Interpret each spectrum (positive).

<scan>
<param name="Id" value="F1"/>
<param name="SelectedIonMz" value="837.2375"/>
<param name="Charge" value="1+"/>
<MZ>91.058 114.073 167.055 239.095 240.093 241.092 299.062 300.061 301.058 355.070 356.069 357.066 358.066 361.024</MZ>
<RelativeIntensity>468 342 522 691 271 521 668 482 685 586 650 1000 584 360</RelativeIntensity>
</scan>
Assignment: Unassigned. Eluted at 29.3 min.

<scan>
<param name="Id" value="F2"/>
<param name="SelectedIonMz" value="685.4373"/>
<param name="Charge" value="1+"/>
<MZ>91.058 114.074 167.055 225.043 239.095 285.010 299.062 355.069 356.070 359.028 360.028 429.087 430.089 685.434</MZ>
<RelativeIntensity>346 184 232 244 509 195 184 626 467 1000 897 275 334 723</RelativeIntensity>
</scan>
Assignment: Composition C42H63NaO4P+; not identified further. This ion alone may not settle the call. Eluted at 29.3 min.

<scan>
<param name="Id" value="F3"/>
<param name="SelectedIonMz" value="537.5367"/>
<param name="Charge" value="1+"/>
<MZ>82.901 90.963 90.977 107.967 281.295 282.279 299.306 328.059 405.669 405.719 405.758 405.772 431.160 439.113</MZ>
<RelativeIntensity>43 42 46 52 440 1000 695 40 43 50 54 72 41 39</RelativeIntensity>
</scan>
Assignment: [M+H]+ of C34H68N2O2; a weak lead is N-[2-(hexadecanoylamino)ethyl]hexadecanamide, CCCCCCCCCCCCCCCC(=O)NCCNC(=O)CCCCCCCCCCCCCCC or something close to it. A better scan would help confirm this. (p = 0.68). Eluted at 29.3 min.
Assigned peaks: m/z 281.295 C18H37N2+; m/z 282.279 C18H36NO+; m/z 299.306 C18H39N2O+
Ranked candidates for C34H68N2O2 [M+H]+: N-[2-(hexadecanoylamino)ethyl]hexadecanamide, CCCCCCCCCCCCCCCC(=O)NCCNC(=O)CCCCCCCCCCCCCCC (0.68); 2-hexyl-N-[2-(2-hexyldecanoylamino)ethyl]decanamide, CCCCCCCCC(CCCCCC)C(=O)NCCNC(=O)C(CCCCCC)CCCCCCCC (0.04); none of these (0.28)

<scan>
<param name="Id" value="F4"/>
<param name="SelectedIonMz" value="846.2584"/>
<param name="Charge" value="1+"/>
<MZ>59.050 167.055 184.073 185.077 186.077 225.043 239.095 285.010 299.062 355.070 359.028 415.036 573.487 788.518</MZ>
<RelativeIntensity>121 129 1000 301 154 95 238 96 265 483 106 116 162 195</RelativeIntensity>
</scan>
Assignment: By mass alone: 59.050 C3H7O+. Eluted at 29.4 min.

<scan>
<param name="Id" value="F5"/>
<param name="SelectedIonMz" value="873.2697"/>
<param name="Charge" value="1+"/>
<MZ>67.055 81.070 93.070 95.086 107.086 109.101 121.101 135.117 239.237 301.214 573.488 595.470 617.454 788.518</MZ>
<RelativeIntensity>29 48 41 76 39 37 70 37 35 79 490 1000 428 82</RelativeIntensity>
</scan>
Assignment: By mass alone: 121.101 C9H13+, 95.086 C7H11+. Eluted at 29.4 min.

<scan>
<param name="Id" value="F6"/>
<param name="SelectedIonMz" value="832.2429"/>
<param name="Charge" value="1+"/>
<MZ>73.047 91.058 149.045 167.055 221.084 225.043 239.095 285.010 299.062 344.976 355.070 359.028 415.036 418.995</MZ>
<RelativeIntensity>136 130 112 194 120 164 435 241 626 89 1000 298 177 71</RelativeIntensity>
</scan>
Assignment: Reads as siloxane background ion. (p = 0.95). Eluted at 29.4 min.

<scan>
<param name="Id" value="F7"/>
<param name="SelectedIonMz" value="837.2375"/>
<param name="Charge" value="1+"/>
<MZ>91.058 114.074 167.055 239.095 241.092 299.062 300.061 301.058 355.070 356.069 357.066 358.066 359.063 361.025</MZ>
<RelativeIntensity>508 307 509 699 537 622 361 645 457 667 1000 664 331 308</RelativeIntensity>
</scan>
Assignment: Not annotated. Eluted at 29.4 min.

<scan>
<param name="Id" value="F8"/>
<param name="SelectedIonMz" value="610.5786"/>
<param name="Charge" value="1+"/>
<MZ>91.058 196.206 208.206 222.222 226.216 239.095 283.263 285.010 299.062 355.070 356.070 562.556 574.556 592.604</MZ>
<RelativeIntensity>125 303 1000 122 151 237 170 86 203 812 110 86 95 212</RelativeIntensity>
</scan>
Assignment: C38H76NO4+; most likely C38H75NO4 as [M+H]+. No structure assigned. (p = 0.86). Eluted at 29.4 min.
Assigned peaks: m/z 196.206 C13H26N+; m/z 208.206 C14H26N+; m/z 222.222 C15H28N+; m/z 226.216 C14H28NO+; m/z 283.263 C18H35O2+; m/z 562.556 C37H72NO2+; m/z 574.556 C38H72NO2+

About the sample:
Sample origin: Euploea core
Instrument: Q Exactive
Study design: Untargeted metabolomics of a gut segment (midgut, MG1) from the butterfly Euploea core.
Dataset: Euploeacore ECMG1gutsegment untargeted mzxml
MassIVE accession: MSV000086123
